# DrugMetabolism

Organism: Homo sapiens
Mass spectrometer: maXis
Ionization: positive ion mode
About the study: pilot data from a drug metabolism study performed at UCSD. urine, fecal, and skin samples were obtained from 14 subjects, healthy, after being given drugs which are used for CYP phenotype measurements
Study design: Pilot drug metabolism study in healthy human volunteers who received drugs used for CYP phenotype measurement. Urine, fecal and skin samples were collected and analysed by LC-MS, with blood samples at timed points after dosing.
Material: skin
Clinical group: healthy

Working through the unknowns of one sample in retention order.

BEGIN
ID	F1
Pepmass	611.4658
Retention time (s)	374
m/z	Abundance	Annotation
423.3625	1.00	C30H47O+
424.3663	0.34
425.3685	0.10
END
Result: Ion C39H63O5+, likely [M+H]+ of C39H62O5; structure open. Estimated probability 0.88.

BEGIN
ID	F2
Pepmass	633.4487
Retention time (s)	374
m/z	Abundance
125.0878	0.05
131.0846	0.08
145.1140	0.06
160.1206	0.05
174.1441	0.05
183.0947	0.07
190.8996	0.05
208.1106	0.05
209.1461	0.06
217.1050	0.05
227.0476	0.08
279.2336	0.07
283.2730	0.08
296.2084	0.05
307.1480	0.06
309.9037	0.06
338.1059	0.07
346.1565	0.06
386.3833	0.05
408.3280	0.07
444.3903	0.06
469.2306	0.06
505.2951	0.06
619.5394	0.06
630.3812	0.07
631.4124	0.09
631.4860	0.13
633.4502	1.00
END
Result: Best ion formula, uncertain: C39H62NaO5+. Another ion of the same compound would help confirm this.

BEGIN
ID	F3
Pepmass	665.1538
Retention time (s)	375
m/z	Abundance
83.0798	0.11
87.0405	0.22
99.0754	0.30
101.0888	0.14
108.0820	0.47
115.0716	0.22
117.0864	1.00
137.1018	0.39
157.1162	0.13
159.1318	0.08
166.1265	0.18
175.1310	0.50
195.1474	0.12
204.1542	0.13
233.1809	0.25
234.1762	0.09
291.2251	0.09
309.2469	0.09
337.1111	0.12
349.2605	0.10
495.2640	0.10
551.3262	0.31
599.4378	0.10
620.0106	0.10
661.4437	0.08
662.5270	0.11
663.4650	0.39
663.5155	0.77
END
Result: Small ions: 108.0820 C7H10N+. Formula: undetermined. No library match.
